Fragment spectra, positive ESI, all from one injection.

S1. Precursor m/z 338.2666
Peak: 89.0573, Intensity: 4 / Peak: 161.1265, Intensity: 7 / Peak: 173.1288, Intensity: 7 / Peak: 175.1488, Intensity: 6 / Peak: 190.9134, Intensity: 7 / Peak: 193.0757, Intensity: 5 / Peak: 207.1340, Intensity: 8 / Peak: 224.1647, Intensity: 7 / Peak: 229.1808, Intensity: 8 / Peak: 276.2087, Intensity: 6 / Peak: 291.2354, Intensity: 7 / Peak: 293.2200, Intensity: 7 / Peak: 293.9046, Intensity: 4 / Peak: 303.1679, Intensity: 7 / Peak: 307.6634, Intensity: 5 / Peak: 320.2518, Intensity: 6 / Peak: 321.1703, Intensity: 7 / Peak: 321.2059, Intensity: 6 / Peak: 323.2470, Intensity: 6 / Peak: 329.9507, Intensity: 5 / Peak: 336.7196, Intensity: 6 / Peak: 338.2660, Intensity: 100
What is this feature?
Composition C18H37NNaO3+; not identified further. Another ion of the same compound would help confirm this. tR 5.0 min.

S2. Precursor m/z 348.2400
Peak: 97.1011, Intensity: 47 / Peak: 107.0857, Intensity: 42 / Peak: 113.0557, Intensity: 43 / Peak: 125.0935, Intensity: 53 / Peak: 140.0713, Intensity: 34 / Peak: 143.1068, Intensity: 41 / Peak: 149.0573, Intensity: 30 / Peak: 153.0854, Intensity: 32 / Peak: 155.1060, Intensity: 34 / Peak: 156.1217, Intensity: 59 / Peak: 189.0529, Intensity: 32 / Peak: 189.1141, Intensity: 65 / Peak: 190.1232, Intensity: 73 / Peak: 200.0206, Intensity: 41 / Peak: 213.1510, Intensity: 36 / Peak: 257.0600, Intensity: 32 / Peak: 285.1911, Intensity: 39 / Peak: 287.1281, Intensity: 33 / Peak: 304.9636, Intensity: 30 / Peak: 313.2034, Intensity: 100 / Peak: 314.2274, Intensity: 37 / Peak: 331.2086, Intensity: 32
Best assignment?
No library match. Formula candidates: C17H34NO6+ (score 0.16, explains 61%). Precursor loses H2O + NH3 to 313.2034. Low-mass fragments fit 107.0857 C8H11+, 97.1011 C7H13+. tR 4.9 min.

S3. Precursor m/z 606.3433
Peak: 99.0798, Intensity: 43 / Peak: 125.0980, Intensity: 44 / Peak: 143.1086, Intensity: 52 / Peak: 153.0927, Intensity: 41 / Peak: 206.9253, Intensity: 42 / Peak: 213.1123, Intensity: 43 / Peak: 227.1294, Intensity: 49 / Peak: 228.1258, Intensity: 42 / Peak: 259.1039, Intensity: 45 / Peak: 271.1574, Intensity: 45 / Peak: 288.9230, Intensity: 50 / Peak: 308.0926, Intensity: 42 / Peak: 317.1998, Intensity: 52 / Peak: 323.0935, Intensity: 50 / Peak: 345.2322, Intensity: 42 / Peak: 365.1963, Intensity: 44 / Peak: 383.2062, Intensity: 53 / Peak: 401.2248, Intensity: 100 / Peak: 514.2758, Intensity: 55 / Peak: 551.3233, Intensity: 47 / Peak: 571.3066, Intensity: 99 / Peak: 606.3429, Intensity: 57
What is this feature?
Tentative composition C29H52NO12+. This scan alone may not settle the call. (p = 0.87). tR 5.2 min.
Peak assignments: 99.0798 C6H11O+ | 213.1123 C11H17O4+ | 227.1294 C12H19O4+ | 259.1039 C8H19O9+ | 308.0926 C18H14NO4+ | 383.2062 C20H31O7+ | 571.3066 C29H47O11+ loss of H2O + NH3 | 606.3429 precursor

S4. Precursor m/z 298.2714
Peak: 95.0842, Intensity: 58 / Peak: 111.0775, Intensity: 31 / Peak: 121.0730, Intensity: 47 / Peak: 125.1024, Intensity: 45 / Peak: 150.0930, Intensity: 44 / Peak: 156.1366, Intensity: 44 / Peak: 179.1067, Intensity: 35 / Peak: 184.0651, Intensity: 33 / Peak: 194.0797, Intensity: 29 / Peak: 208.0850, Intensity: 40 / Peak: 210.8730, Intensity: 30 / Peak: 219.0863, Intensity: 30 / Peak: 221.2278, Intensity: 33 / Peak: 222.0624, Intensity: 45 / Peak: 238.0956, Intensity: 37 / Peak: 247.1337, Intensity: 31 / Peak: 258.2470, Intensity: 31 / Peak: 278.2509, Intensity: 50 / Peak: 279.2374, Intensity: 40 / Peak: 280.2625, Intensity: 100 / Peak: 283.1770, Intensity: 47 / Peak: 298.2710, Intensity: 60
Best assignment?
Composition C18H36NO2+; not identified further. This scan alone may not settle the call. Some main peaks are unassigned, so the spectrum may be mixed. tR 5.0 min.

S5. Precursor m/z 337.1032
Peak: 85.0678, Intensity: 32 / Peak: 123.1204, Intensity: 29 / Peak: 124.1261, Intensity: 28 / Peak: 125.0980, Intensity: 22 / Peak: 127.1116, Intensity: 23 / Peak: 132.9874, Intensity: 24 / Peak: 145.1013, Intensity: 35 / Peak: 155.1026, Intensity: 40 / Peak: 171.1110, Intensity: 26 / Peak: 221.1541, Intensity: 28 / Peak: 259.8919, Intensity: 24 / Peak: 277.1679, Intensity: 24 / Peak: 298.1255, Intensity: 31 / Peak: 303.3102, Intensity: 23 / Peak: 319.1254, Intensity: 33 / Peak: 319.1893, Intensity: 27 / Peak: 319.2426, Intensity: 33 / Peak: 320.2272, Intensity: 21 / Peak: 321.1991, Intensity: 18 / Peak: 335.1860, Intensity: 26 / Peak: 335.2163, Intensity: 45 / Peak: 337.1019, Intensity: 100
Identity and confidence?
Tentative composition C18H18NaO5+. Another ion of the same compound would help confirm this. Some main peaks are unassigned, so the spectrum may be mixed. tR 5.2 min.

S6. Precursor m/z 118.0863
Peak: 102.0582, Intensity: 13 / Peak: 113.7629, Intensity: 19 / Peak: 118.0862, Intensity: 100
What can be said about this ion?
Tentative composition C5H12NO2+. This scan alone may not settle the call. tR 4.7 min.

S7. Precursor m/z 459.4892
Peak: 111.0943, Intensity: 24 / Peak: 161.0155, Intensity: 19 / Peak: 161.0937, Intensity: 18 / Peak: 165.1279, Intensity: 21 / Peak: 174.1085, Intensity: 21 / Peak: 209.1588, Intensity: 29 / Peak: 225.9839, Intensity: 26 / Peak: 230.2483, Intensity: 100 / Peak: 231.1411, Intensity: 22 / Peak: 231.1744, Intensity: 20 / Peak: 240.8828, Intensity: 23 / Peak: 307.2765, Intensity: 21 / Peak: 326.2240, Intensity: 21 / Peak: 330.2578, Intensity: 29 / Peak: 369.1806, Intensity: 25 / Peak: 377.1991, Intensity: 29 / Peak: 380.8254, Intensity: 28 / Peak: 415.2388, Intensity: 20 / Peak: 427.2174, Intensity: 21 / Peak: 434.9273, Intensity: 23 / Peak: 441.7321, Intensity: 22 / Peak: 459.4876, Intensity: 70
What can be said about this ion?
Tentative composition C28H63N2O2+. This scan alone may not settle the call. Some main peaks are unassigned, so the spectrum may be mixed. tR 5.1 min.

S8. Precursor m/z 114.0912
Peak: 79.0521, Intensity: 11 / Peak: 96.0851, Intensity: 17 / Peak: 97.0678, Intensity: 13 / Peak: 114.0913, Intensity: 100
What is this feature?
Composition C6H12NO+; not identified further. This scan alone may not settle the call. tR 5.1 min.

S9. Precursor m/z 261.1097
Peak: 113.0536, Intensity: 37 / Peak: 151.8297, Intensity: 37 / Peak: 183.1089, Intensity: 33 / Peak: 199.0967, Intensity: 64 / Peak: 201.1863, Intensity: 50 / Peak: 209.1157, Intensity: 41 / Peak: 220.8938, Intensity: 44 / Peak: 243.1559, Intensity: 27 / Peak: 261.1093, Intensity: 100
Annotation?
Tentative composition C13H18NaO4+. Another ion of the same compound would help confirm this. tR 4.9 min.

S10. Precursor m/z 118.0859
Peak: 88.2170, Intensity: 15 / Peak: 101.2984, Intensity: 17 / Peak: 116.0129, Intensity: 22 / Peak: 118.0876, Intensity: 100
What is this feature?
Tentative composition C5H12NO2+. This scan alone may not settle the call. tR 5.0 min.

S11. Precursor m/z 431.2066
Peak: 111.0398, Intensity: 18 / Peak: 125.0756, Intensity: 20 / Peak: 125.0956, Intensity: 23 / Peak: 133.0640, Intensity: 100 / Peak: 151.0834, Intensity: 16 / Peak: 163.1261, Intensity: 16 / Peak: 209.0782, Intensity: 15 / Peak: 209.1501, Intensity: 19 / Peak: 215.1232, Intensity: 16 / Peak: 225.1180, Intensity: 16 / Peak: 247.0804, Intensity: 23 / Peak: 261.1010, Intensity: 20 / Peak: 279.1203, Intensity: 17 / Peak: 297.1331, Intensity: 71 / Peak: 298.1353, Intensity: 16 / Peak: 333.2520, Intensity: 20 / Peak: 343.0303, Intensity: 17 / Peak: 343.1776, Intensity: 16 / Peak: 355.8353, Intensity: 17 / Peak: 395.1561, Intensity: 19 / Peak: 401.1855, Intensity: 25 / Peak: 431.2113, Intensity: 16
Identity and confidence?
Composition C24H31O7+; not identified further. This scan alone may not settle the call. Some main peaks are unassigned, so the spectrum may be mixed. tR 5.1 min.

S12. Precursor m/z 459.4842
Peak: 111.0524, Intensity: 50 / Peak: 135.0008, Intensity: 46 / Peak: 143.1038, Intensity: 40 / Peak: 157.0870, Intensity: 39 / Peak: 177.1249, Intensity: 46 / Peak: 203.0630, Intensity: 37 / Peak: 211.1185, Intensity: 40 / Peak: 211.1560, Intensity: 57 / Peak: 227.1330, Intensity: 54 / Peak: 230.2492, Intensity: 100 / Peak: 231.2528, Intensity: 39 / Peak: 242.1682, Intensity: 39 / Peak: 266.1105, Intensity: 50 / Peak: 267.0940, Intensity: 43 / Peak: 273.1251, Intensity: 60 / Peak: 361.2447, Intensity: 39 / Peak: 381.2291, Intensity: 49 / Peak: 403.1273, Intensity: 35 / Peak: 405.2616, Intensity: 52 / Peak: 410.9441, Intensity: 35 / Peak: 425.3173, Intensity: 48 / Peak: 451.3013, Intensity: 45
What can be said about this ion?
Tentative composition C28H63N2O2+. This scan alone may not settle the call. Some main peaks are unassigned, so the spectrum may be mixed. tR 5.2 min.

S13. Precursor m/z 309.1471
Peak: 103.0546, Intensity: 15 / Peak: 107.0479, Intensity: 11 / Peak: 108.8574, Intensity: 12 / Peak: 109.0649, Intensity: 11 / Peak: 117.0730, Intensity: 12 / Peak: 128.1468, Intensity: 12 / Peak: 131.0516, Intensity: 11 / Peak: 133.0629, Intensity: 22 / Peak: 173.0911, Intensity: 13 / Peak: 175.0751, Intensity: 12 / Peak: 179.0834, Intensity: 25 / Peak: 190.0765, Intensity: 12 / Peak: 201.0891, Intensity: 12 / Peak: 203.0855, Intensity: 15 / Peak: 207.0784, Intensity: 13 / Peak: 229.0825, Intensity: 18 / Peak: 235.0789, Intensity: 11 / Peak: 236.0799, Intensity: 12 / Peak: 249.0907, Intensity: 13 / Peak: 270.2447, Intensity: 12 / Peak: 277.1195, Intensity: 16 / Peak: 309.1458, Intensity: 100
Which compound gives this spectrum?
Tentative composition C20H21O3+. This scan alone may not settle the call. tR 4.9 min.

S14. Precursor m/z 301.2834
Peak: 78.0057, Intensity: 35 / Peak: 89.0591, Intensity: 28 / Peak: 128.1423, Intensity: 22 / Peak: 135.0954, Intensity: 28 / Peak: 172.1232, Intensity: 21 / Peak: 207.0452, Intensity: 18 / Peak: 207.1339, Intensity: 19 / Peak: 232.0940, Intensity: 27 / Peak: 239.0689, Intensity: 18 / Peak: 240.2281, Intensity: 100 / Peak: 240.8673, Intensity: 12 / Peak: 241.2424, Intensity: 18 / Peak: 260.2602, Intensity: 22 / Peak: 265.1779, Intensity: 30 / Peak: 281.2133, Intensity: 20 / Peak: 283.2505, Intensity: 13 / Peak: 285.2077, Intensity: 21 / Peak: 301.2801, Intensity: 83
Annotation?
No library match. No formula scored well. Low-mass fragments fit 128.1423 C8H18N+, 89.0591 C4H9O2+. Commonly read as 89.0591 (polyethylene glycol unit), though other structures fit. tR 4.8 min.

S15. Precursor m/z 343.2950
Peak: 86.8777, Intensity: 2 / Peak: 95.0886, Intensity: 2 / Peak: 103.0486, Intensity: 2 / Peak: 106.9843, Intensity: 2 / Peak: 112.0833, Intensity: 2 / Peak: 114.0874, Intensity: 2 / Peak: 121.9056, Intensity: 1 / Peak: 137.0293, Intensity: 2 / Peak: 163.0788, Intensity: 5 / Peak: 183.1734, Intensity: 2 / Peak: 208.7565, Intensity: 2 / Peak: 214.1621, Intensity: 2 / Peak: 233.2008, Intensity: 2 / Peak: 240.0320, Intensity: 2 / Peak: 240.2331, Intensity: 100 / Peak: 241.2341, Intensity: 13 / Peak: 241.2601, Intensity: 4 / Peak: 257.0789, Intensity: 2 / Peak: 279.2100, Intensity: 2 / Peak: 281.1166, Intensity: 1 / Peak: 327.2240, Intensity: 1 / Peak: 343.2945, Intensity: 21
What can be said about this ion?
Composition C19H39N2O3+; not identified further. This scan alone may not settle the call. (p = 0.98). tR 4.8 min.
Peak assignments: 240.2331 C15H30NO+ | 343.2945 precursor

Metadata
Organism or sample type: Homo sapiens
Acquired on: maXis
Clinical group: healthy
Method: C18 positive ESI, maXis Q-TOF
Treatment: personal products resumed
Material: skin swab, Foot
Time: week 8
Title: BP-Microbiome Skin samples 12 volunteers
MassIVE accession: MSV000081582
